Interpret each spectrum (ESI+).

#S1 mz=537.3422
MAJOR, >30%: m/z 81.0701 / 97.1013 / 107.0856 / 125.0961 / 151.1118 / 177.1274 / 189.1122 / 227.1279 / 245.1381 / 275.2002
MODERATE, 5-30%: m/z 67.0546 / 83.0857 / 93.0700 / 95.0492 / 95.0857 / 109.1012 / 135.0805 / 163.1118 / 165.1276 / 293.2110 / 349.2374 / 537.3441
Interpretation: Tentative formulas, best first: C30H49O8+ 0.81. If right, neutral C30H48O8, [M+H]+. Under C30H49O8+: assigned ions: 349.2374 C21H33O4+, 293.2110 C18H29O3+, 275.2002 C18H27O2+, 245.1381 C12H21O5+, 227.1279 C12H19O4+, 189.1122 C9H17O4+, 177.1274 C12H17O+, 165.1276 C11H17O+, 163.1118 C11H15O+, 151.1118 C10H15O+, 135.0805 C9H11O+, 109.1012 C8H13+, 107.0856 C8H11+, 97.1013 C7H13+, 95.0857 C7H11+, 95.0492 C6H7O+, 93.0700 C7H9+, 83.0857 C6H11+, 81.0701 C6H9+, 67.0546 C5H7+. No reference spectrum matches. It comes off at 5.2 min.

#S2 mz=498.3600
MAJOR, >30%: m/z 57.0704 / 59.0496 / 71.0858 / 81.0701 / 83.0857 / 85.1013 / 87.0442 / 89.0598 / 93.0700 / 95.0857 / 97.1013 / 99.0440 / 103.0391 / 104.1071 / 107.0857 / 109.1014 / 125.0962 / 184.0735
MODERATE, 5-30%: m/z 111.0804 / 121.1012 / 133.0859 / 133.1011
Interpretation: Small ions: 109.1014 C8H13+, 107.0857 C8H11+, 104.1071 C5H14NO+, 103.0391 C4H7O3+, 97.1013 C7H13+, 95.0857 C7H11+, 93.0700 C7H9+, 89.0598 C4H9O2+, 87.0442 C4H7O2+, 85.1013 C6H13+, 83.0857 C6H11+, 81.0701 C6H9+, 71.0858 C5H11+, 59.0496 C3H7O+, 57.0704 C4H9+. Often a marker: 104.1071 (choline), 89.0598 (polyethylene glycol unit); isomers are possible. No confident formula. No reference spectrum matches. It comes off at 5.2 min.

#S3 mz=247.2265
MAJOR, >30%: m/z 57.0704 [C4H9+] / 71.0859 [C5H11+] / 85.1013 [C6H13+] / 89.0598 / 107.0703 [C4H11O3+]
MODERATE, 5-30%: m/z 124.0870
MINOR, <5%: m/z 72.0892 / 86.1045 / 90.0631 / 99.1167
Interpretation: Tentatively 2-(2-decoxyethoxy)ethanol, CCCCCCCCCCOCCOCCO or a related isomer (C14H30O3, [M+H]+). (p = 0.69). It comes off at 5.2 min.
Chance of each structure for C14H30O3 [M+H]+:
2-(2-decoxyethoxy)ethanol, CCCCCCCCCCOCCOCCO 69%
something else 31%

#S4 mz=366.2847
MAJOR, >30%: m/z 57.0704 [C4H9+] / 59.0497 [C3H7O+] / 71.0859 [C5H11+] / 85.1013 [C6H13+] / 87.0442 [C4H7O2+] / 89.0598 [C4H9O2+] / 103.0390 [C4H7O3+] / 103.0754 [C5H11O2+] / 147.1017 [C7H15O3+] / 163.0968 [C7H15O4+]
MODERATE, 5-30%: m/z 67.0546 [C5H7+] / 77.0600 [C3H9O2+] / 81.0701 [C6H9+] / 83.0858 [C6H11+] / 95.0856 [C7H11+] / 97.1013 [C7H13+] / 107.0703 [C4H11O3+] / 109.1013 [C8H13+] / 133.0861 / 191.0918 [C8H15O5+] / 209.1019 [C8H17O6+] / 229.2161 [C14H29O2+]
Interpretation: Tentatively 2-[2-[2-(2-decoxyethoxy)ethoxy]ethoxy]acetic acid, CCCCCCCCCCOCCOCCOCCOCC(=O)O or a related isomer (C18H36O6, [M+NH4]+). (p = 0.51). It comes off at 5.2 min.
Chance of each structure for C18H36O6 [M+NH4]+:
2-[2-[2-(2-decoxyethoxy)ethoxy]ethoxy]acetic acid, CCCCCCCCCCOCCOCCOCCOCC(=O)O 38%
something else 62%

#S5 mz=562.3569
MAJOR, >30%: m/z 57.0704 [C4H9+] / 83.0857 [C6H11+] / 97.1013 [C7H13+] / 125.0962 / 175.0967 [C8H15O4+] / 189.1122 [C9H17O4+] / 213.1123 [C11H17O4+] / 227.1280 [C12H19O4+] / 357.2274 [C19H33O6+] / 371.2431 [C20H35O6+] / 383.2067 / 401.2171 [C20H33O8+]
MODERATE, 5-30%: m/z 55.0548 [C4H7+] / 67.0546 [C5H7+] / 107.0856 [C8H11+] / 109.1013 [C8H13+] / 111.0805 [C7H11O+] / 127.1118 [C8H15O+] / 157.0861 [C8H13O3+] / 171.1017 [C9H15O3+] / 245.1382 [C12H21O5+] / 527.3206 [C28H47O9+]
Interpretation: Best ion formula, uncertain: C28H52NO10+. It comes off at 5.3 min.

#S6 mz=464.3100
MAJOR, >30%: m/z 292.2996 [C20H38N+] / 310.3099 [C20H40NO+] / 429.3371 / 464.3126 [precursor]
MODERATE, 5-30%: m/z 67.0546 [C5H7+] / 69.0702 [C5H9+] / 81.0701 [C6H9+] / 83.0857 [C6H11+] / 84.0808 [C5H10N+] / 93.0700 [C7H9+] / 95.0856 [C7H11+] / 97.1014 [C7H13+] / 107.0856 [C8H11+] / 109.1012 [C8H13+] / 121.1012 / 125.0960 / 135.1172 [C10H15+] / 155.0106 [C3H8O5P+] / 183.1018 [C10H15O3+] / 390.2767 [C20H41NO4P+] / 411.3309 / 446.3019 [C23H45NO5P+]
Interpretation: A weak lead: LPE O-18:2, C23H46NO6P, [M+H]+. A better scan would help confirm this. (p = 0.60). It comes off at 5.3 min.

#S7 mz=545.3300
MAJOR, >30%: m/z 55.0548 [C4H7+] / 57.0704 [C4H9+] / 81.0701 [C6H9+] / 83.0857 [C6H11+] / 95.0856 [C7H11+] / 97.1013 [C7H13+] / 107.0856 [C8H11+] / 109.1013 [C8H13+] / 111.0805 [C7H11O+] / 125.0962 / 127.1119 [C8H15O+] / 175.0968 [C8H15O4+] / 189.1121 [C9H17O4+] / 213.1122 [C11H17O4+] / 227.1279 [C12H19O4+] / 357.2282 [C19H33O6+] / 371.2431 [C20H35O6+] / 383.2067 [C20H31O7+] / 401.2169 [C20H33O8+]
MODERATE, 5-30%: m/z 67.0546 [C5H7+] / 93.0699 [C7H9+] / 157.0862 [C8H13O3+]
Interpretation: Best ion formula, uncertain: C28H49O10+. It comes off at 5.3 min.

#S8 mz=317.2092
MAJOR, >30%: m/z 317.2091 [precursor]
MODERATE, 5-30%: m/z 69.0703 [C5H9+] / 71.0495 [C4H7O+] / 81.0701 [C6H9+] / 83.0857 [C6H11+] / 95.0856 [C7H11+] / 97.1014 [C7H13+] / 109.1012 [C8H13+] / 123.1169 [C9H15+] / 271.2054 [C19H27O+]
MINOR, <5%: m/z 57.0704 [C4H9+] / 67.0546 [C5H7+] / 71.0859 [C5H11+] / 107.0854 [C8H11+] / 111.1167 [C8H15+] / 121.1011 / 145.1015 [C11H13+] / 147.0807 [C10H11O+] / 239.2372 / 253.1953 [C19H25+] / 281.2831 / 299.2002 [C20H27O2+]
Interpretation: Ion C20H29O3+, likely [M+H]+ of C20H28O3; structure open. Class: Prenol lipids. A better scan would help confirm this. (p = 0.81). It comes off at 5.3 min.

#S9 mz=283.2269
MAJOR, >30%: m/z 57.0704 [C4H9+] / 151.1119 [C10H15O+] / 237.2215 [C16H29O+] / 242.2843
MODERATE, 5-30%: m/z 67.0546 [C5H7+] / 69.0702 [C5H9+] / 71.0859 [C5H11+] / 81.0701 [C6H9+] / 83.0857 [C6H11+] / 85.1013 [C6H13+] / 93.0700 [C7H9+] / 95.0856 [C7H11+] / 97.1013 [C7H13+] / 109.1013 [C8H13+] / 121.1012 / 123.1168 [C9H15+] / 135.1169 [C10H15+] / 141.1273 [C9H17O+] / 169.1224 [C10H17O2+] / 169.1587 [C11H21O+] / 183.1381 [C11H19O2+] / 265.2163 [C17H29O2+]
Interpretation: The ion is C17H31O3+. (p = 0.98). It comes off at 5.3 min.

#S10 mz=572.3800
MAJOR, >30%: m/z 81.0701 [C6H9+] / 97.1012 [C7H13+] / 125.0962 / 189.1123 [C9H17O4+] / 193.1225 [C12H17O2+] / 194.1258 / 227.1280 [C12H19O4+] / 245.1381 [C12H21O5+] / 275.2003 [C18H27O2+] / 293.2107 [C18H29O3+]
MODERATE, 5-30%: m/z 55.0548 [C4H7+] / 59.0497 [C3H7O+] / 67.0546 [C5H7+] / 71.0859 [C5H11+] / 83.0858 [C6H11+] / 89.0598 [C4H9O2+] / 93.0700 [C7H9+] / 95.0856 [C7H11+] / 107.0856 [C8H11+] / 109.1012 [C8H13+] / 123.0805 / 537.3429 [C30H49O8+]
Interpretation: Ion C30H54NO9+, likely [M+NH4]+ of C30H50O9; structure open. A better scan would help confirm this. (p = 0.75). It comes off at 5.3 min.

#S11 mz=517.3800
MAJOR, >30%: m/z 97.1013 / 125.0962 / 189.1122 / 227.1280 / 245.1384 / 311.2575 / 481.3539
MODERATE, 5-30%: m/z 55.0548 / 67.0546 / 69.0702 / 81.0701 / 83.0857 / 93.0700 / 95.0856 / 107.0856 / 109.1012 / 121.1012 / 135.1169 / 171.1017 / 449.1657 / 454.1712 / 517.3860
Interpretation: Small ions: 135.1169 C10H15+, 109.1012 C8H13+, 107.0856 C8H11+, 97.1013 C7H13+, 95.0856 C7H11+, 93.0700 C7H9+, 83.0857 C6H11+, 81.0701 C6H9+, 69.0702 C5H9+, 67.0546 C5H7+, 55.0548 C4H7+. No confident formula. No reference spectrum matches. It comes off at 5.3 min.

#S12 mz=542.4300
MAJOR, >30%: m/z 89.0598 [C4H9O2+] / 133.0860
MODERATE, 5-30%: m/z 57.0704 [C4H9+] / 59.0496 [C3H7O+] / 67.0547 [C5H7+] / 71.0859 [C5H11+] / 81.0701 [C6H9+] / 83.0857 [C6H11+] / 93.0699 [C7H9+] / 95.0855 [C7H11+] / 97.1013 [C7H13+] / 107.0857 [C8H11+] / 109.1013 [C8H13+] / 125.0962 / 127.1117 [C8H15O+] / 177.1123 [C8H17O4+] / 189.1122 [C9H17O4+] / 193.1223 [C12H17O2+] / 227.1276 [C12H19O4+] / 371.2277 [C16H35O9+] / 447.3477
MINOR, <5%: m/z 55.0548 [C4H7+]
Interpretation: Tentatively CCCCCCCCCCCOCCOCCOCCOCCOCCOCCOCCOCCO or a related isomer (C27H56O9, [M+NH4]+). (p = 0.52). It comes off at 5.3 min.
Chance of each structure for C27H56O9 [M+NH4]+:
CCCCCCCCCCCOCCOCCOCCOCCOCCOCCOCCOCCO 42%
something else 58%

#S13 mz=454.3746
MAJOR, >30%: m/z 89.0598 [C4H9O2+] / 133.0860 / 283.1748 [C12H27O7+]
MODERATE, 5-30%: m/z 177.1123 [C8H17O4+]
MINOR, <5%: m/z 57.0704 / 71.0858 / 81.0701 / 83.0857 / 85.1013 / 87.0442 / 93.0699 / 95.0857 / 97.1013 / 107.0703 / 107.0855 / 109.1012 / 121.1012 / 195.1227 / 239.1490 / 284.1784 / 437.3474 / 447.3475
Interpretation: Tentatively CCCCCCCCCCCOCCOCCOCCOCCOCCOCCO or a related isomer (C23H48O7, [M+NH4]+). Class: Organooxygen compounds. (p = 0.64). It comes off at 5.3 min.
Chance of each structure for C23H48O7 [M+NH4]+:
CCCCCCCCCCCOCCOCCOCCOCCOCCOCCO 64%
something else 36%

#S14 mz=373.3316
MAJOR, >30%: m/z 57.0704 [C4H9+] / 69.0703 [C5H9+] / 81.0701 [C6H9+] / 83.0857 [C6H11+] / 95.0856 [C7H11+] / 97.1013 [C7H13+] / 106.0499 / 109.1012 [C8H13+] / 111.1169 [C8H15+]
MODERATE, 5-30%: m/z 55.0548 [C4H7+] / 67.0547 [C5H7+] / 71.0859 [C5H11+] / 85.1014 [C6H13+] / 107.0854 [C8H11+] / 121.1012 / 123.1169 [C9H15+] / 125.1326 [C9H17+] / 133.1013 / 135.1168 [C10H15+] / 147.1171 [C11H15+] / 301.2884 [C22H37+] / 319.2993 [C22H39O+]
Interpretation: Tentatively 11,14-dihydroxydocosanoic acid, CCCCCCCCC(O)CCC(O)CCCCCCCCCC(=O)O or a related isomer (C22H44O4, [M+H]+). (p = 0.51). It comes off at 5.3 min.

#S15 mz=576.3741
MAJOR, >30%: m/z 97.1013 [C7H13+] / 125.0961 / 189.1122 [C9H17O4+] / 227.1280 [C12H19O4+] / 371.2430 [C20H35O6+] / 397.2224
MODERATE, 5-30%: m/z 55.0547 [C4H7+] / 57.0704 [C4H9+] / 67.0546 [C5H7+] / 81.0701 [C6H9+] / 83.0857 [C6H11+] / 107.0856 [C8H11+] / 109.1013 [C8H13+] / 127.1118 [C8H15O+] / 135.0805 [C9H11O+] / 153.0911 [C9H13O2+] / 171.1016 [C9H15O3+] / 228.1314 / 245.1382 [C12H21O5+] / 415.2328 [C21H35O8+] / 541.3367 [C29H49O9+]
MINOR, <5%: m/z 372.2461
Interpretation: Best ion formula, uncertain: C29H54NO10+. It comes off at 5.3 min.

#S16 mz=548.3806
MAJOR, >30%: m/z 57.0704 [C4H9+] / 97.1013 [C7H13+] / 109.1012 [C8H13+] / 125.0962 / 127.1118 [C8H15O+] / 189.1122 [C9H17O4+] / 201.1486 [C11H21O3+] / 227.1281 [C12H19O4+] / 343.2486 [C19H35O5+] / 369.2278 / 371.2432 [C20H35O6+] / 387.2383 [C20H35O7+] / 548.3866
MODERATE, 5-30%: m/z 55.0548 [C4H7+] / 67.0547 [C5H7+] / 81.0701 [C6H9+] / 83.0857 [C6H11+] / 95.0856 [C7H11+] / 107.0857 [C8H11+] / 153.0912 [C9H13O2+] / 245.1384 [C12H21O5+] / 513.3411 [C28H49O8+]
Interpretation: Best ion formula, uncertain: C28H54NO9+. It comes off at 5.3 min.

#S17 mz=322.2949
MAJOR, >30%: m/z 89.0598 / 151.0966 [C6H15O4+]
MODERATE, 5-30%: m/z 107.0704 [C4H11O3+] / 133.0860
MINOR, <5%: m/z 57.0704 [C4H9+] / 67.0547 / 69.0702 / 71.0859 / 81.0701 / 83.0857 / 85.1013 / 90.0632 / 93.0700 / 95.0856 / 97.1013 / 107.0856 / 109.1014 / 152.1001 / 304.1905
Interpretation: [M+NH4]+ of C17H36O4; probably 2-[2-(2-undecoxyethoxy)ethoxy]ethanol, CCCCCCCCCCCOCCOCCOCCO or a near isomer. (p = 0.71). It comes off at 5.3 min.
Chance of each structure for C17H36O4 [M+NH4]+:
2-[2-(2-undecoxyethoxy)ethoxy]ethanol, CCCCCCCCCCCOCCOCCOCCO 71%
something else 29%

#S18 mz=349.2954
MAJOR, >30%: m/z 89.0598 / 133.0860 / 195.1228 [C8H19O5+]
MODERATE, 5-30%: m/z 57.0704 [C4H9+] / 71.0859 [C5H11+] / 85.1013 [C6H13+] / 107.0703 [C4H11O3+] / 151.0967 [C6H15O4+] / 177.1123
MINOR, <5%: m/z 69.0702 / 81.0700 / 83.0857 / 93.0700 / 95.0857 [C7H11+] / 97.1014 / 107.0852 / 109.1012 / 121.1013 / 123.1168 / 135.1169 / 330.2822 / 331.2272
Interpretation: Tentatively 2-[2-[2-(2-undecoxyethoxy)ethoxy]ethoxy]ethanol, CCCCCCCCCCCOCCOCCOCCOCCO or a related isomer (C19H40O5, [M+H]+). (p = 0.54). It comes off at 5.3 min.
Chance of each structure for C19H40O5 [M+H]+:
2-[2-[2-(2-undecoxyethoxy)ethoxy]ethoxy]ethanol, CCCCCCCCCCCOCCOCCOCCOCCO 54%
2-[2-[2-[2-(3-methyldecoxy)ethoxy]ethoxy]ethoxy]ethanol, CCCCCCCC(C)CCOCCOCCOCCOCCO 5%
something else 41%

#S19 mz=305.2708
MAJOR, >30%: m/z 89.0598 / 151.0966 [C6H15O4+]
MODERATE, 5-30%: m/z 57.0704 [C4H9+] / 71.0859 [C5H11+] / 81.0701 [C6H9+] / 85.1013 [C6H13+] / 91.0542 [C7H7+] / 93.0699 [C7H9+] / 95.0856 [C7H11+] / 107.0704 [C4H11O3+] / 107.0855 [C8H11+] / 109.1013 [C8H13+] / 121.1012 / 133.0860
MINOR, <5%: m/z 67.0546 [C5H7+] / 69.0703 / 83.0858 / 119.0857 / 133.1009 / 135.1171 [C10H15+] / 191.1796 / 288.1960
Interpretation: Best ion formula, uncertain: C17H37O4+. Another ion of the same compound would help confirm this. (p = 0.64). It comes off at 5.3 min.

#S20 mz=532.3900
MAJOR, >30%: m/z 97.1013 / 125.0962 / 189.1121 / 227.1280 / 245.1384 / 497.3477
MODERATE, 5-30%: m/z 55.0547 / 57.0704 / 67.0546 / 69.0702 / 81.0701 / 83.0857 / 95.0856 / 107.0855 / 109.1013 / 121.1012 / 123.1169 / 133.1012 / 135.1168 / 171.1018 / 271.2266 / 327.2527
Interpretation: Small ions: 135.1168 C10H15+, 123.1169 C9H15+, 109.1013 C8H13+, 107.0855 C8H11+, 97.1013 C7H13+, 95.0856 C7H11+, 83.0857 C6H11+, 81.0701 C6H9+, 69.0702 C5H9+, 67.0546 C5H7+, 57.0704 C4H9+, 55.0547 C4H7+. No confident formula. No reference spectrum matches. It comes off at 5.3 min.

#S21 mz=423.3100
MAJOR, >30%: m/z 57.0704 [C4H9+] / 67.0546 [C5H7+] / 69.0702 [C5H9+] / 71.0859 [C5H11+] / 81.0701 [C6H9+] / 83.0857 [C6H11+] / 93.0700 [C7H9+] / 95.0856 [C7H11+] / 97.0649 [C6H9O+] / 107.0856 [C8H11+] / 109.1013 [C8H13+] / 121.1013 / 123.1169 [C9H15+] / 125.0598 [C7H9O2+] / 133.1013 / 135.1168 [C10H15+] / 143.0703 [C7H11O3+] / 245.2265 [C18H29+] / 263.2367 [C18H31O+]
MODERATE, 5-30%: m/z 97.1013 [C7H13+] / 109.0649 [C7H9O+] / 119.0855 [C9H11+]
Interpretation: Ion C25H43O5+, likely [M+H]+ of C25H42O5; structure open. (p = 0.80). It comes off at 5.4 min.

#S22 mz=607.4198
MAJOR, >30%: m/z 81.0701 [C6H9+] / 95.0856 [C7H11+] / 173.0962 [C12H13O+] / 409.3470 [C29H45O+]
MODERATE, 5-30%: m/z 57.0704 [C4H9+] / 67.0547 [C5H7+] / 69.0702 [C5H9+] / 71.0859 [C5H11+] / 83.0856 [C6H11+] / 93.0700 [C7H9+] / 97.1013 [C7H13+] / 107.0855 [C8H11+] / 109.1014 [C8H13+] / 121.1012 / 123.1170 [C9H15+] / 125.0964 / 133.1013 / 137.1324 [C10H17+] / 175.1116 [C12H15O+] / 269.1902 [C19H25O+] / 427.3568 [C29H47O2+] / 589.4105 [C35H57O7+]
Interpretation: Ion C35H59O8+, likely [M+H]+ of C35H58O8; structure open. (p = 0.75). It comes off at 5.4 min.

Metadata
Source: Homo sapiens
Instrument: Q Exactive
This injection: clinical group: healthy; extract: ethanol-water (9:1); material: vagina; method: C18 positive ESI, Q Exactive
Study: Amerindians UrbanizationGradient
MassIVE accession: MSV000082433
